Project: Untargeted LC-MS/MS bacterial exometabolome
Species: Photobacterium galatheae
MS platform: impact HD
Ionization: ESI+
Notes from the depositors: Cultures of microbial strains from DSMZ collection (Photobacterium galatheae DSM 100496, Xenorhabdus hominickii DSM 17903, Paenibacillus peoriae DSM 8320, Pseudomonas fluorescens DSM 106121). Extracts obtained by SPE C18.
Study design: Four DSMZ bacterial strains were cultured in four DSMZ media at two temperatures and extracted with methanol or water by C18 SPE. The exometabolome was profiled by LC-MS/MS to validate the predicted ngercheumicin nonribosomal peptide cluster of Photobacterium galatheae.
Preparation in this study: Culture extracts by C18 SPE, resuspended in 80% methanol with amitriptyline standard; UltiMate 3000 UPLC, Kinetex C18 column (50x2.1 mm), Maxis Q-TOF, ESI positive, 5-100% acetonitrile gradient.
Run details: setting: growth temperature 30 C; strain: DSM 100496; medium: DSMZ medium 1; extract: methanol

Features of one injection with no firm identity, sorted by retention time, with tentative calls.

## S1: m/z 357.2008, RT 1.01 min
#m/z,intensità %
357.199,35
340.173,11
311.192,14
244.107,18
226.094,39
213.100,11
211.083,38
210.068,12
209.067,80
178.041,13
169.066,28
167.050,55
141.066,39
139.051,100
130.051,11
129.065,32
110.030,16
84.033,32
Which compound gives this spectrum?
Neutral losses: NH3 to 340.173, CH2O2 to 311.192. No formula scored well. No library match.

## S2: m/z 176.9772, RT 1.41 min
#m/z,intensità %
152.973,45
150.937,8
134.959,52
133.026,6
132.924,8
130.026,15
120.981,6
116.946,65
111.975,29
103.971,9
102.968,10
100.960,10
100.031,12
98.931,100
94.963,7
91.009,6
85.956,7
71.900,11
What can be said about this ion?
Reads as inorganic or metal-containing ion. Confidence 0.80.

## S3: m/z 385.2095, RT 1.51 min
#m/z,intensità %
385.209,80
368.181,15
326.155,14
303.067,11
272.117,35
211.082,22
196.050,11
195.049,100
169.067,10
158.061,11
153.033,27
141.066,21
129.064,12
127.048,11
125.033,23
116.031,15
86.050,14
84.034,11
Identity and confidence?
Neutral losses: NH3 to 368.181. No formula scored well. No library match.

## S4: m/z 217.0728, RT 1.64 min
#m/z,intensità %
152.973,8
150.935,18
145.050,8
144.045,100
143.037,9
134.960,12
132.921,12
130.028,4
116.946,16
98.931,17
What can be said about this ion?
Formula candidates: C10H9N4O2+ (33% of fragment height). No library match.

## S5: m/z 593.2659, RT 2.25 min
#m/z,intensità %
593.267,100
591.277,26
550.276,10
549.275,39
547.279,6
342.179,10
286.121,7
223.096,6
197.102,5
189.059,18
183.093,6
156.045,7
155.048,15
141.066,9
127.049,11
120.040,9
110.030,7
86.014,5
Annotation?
Neutral losses: CO2 to 549.275. No formula scored well. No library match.

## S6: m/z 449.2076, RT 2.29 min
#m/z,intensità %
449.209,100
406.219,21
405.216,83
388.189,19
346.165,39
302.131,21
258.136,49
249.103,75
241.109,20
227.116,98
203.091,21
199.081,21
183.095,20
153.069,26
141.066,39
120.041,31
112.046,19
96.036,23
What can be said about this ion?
Neutral losses: CO2 to 405.216. Formula candidates: C18H33N4O7S+ (88% of fragment height). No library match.

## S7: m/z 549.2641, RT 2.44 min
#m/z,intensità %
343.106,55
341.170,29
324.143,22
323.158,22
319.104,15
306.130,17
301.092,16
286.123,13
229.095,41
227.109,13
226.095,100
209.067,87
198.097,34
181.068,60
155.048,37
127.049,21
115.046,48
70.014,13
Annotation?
Formula candidates: C28H41N2O7S+ (93% of fragment height). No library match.

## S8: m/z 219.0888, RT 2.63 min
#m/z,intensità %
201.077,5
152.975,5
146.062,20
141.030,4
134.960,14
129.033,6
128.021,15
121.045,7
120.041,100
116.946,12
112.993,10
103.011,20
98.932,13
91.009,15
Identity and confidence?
Formula candidates: C9H15O6+ (29% of fragment height). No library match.

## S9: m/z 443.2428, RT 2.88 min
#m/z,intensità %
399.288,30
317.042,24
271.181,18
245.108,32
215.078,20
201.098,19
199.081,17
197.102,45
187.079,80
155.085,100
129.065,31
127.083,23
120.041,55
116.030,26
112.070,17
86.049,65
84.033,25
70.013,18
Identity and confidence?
No formula scored well. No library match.

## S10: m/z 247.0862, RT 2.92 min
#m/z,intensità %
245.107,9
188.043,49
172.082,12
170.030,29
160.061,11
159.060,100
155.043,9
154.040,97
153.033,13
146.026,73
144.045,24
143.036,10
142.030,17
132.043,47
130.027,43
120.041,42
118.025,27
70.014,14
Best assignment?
Formula candidates: C8H15N4O3S+ (70% of fragment height). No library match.

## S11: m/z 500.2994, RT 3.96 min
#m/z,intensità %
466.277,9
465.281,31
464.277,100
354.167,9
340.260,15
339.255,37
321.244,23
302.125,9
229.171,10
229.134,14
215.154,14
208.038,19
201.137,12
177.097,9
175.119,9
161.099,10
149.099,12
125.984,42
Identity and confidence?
Neutral losses: 2 H2O to 464.277. No formula scored well. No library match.

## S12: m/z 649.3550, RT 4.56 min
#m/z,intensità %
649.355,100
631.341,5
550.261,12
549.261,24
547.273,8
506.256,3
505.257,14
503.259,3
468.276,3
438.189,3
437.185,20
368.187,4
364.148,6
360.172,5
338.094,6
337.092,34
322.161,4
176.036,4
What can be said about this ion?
Neutral losses: H2O to 631.341. Formula candidates: C43H45N4O2+ (100% of fragment height). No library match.

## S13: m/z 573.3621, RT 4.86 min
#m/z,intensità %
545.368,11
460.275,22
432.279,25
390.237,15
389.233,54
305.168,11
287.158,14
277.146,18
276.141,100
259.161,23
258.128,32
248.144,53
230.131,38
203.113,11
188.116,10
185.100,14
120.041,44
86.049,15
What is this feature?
Neutral losses: CO to 545.368. No formula scored well. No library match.
